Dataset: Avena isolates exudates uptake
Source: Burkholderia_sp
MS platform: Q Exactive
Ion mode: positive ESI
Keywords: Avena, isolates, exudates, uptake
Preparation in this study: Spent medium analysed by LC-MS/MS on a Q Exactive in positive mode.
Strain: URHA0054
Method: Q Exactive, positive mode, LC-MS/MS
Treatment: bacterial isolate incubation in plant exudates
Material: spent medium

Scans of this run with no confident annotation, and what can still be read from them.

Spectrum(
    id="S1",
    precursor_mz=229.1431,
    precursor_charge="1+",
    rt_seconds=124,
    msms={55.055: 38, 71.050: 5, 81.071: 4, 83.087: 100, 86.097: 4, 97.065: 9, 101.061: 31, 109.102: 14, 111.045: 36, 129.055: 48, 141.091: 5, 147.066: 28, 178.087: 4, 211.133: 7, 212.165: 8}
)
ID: By mass alone: 129.055 C6H9O3+, 111.045 C6H7O2+, 109.102 C8H13+, 101.061 C5H9O2+, 97.065 C6H9O+, 83.087 C6H11+, 71.050 C4H7O+.

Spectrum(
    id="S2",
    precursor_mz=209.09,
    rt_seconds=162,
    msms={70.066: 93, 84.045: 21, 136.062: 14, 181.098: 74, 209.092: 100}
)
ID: By mass alone: 136.062 C5H6N5+, 84.045 C4H6NO+, 70.066 C4H8N+.

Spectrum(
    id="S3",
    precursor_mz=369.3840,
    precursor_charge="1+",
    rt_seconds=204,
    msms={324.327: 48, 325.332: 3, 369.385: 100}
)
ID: Not annotated.

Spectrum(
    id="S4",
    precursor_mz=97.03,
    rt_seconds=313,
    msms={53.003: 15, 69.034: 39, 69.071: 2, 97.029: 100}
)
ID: By mass alone: 69.034 C4H5O+.

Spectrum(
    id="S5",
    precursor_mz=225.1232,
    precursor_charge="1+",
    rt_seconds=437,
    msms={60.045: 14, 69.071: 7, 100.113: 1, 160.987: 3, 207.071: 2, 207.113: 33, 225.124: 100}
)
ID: By mass alone: 69.071 C5H9+.

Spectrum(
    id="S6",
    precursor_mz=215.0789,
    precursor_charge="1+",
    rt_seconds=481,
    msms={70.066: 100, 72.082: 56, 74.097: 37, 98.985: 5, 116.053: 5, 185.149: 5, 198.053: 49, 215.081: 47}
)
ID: By mass alone: 74.097 C4H12N+, 72.082 C4H10N+.

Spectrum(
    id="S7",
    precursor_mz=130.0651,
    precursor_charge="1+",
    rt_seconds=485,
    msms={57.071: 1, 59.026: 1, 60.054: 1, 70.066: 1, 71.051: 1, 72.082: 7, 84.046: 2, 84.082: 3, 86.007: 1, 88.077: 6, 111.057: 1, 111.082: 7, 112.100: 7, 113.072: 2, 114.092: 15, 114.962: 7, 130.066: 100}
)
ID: By mass alone: 57.071 C4H9+.

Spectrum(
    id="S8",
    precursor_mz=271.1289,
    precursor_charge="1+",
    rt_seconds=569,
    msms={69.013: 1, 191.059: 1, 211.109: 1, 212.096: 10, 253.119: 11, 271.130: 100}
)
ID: No confident match or formula.

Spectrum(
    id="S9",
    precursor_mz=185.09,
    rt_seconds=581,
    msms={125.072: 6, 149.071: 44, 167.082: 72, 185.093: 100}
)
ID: Unknown.

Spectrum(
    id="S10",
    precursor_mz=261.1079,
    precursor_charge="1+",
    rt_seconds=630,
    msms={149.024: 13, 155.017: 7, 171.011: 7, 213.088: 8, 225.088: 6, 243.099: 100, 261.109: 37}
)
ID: Unassigned.

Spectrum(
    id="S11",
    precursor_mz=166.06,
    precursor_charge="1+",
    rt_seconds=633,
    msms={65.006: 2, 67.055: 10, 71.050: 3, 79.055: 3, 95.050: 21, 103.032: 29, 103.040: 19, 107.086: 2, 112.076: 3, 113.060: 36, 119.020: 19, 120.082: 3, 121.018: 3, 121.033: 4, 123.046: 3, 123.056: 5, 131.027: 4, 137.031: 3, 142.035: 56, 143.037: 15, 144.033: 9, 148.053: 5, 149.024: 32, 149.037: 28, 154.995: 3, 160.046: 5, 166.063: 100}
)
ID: By mass alone: 123.056 C6H7N2O+, 113.060 C6H9O2+, 103.040 C4H7O3+.

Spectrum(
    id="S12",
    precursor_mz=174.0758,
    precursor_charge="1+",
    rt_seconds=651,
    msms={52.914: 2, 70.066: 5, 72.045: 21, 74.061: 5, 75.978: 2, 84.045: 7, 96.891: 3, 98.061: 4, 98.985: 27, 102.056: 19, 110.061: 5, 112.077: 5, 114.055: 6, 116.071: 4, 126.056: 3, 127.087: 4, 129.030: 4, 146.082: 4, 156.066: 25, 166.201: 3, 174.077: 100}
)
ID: By mass alone: 156.066 C7H10NO3+, 146.082 C6H12NO3+, 116.071 C5H10NO2+, 114.055 C5H8NO2+, 112.077 C6H10NO+, 110.061 C6H8NO+, 102.056 C4H8NO2+, 98.061 C5H8NO+, 84.045 C4H6NO+, 74.061 C3H8NO+, 72.045 C3H6NO+, 70.066 C4H8N+.

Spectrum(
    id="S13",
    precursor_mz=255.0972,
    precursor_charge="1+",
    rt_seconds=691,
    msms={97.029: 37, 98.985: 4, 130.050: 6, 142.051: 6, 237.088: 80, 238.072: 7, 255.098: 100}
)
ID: By mass alone: 142.051 C6H8NO3+, 130.050 C5H8NO3+, 97.029 C5H5O2+.

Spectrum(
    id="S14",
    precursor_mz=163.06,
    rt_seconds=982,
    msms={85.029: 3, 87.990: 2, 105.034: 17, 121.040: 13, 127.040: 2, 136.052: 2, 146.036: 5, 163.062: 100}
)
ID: By mass alone: 85.029 C4H5O2+.

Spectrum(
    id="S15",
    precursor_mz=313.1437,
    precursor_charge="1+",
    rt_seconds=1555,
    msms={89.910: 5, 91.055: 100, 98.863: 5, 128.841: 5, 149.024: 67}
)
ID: By mass alone: 91.055 C7H7+.

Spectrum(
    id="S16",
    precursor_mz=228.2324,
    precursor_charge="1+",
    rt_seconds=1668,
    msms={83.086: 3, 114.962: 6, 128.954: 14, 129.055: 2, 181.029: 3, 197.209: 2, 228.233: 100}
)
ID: By mass alone: 83.086 C6H11+.

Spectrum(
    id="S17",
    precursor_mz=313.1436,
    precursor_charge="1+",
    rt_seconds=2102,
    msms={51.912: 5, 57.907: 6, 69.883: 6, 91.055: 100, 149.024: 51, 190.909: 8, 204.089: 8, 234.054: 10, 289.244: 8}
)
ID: By mass alone: 91.055 C7H7+.
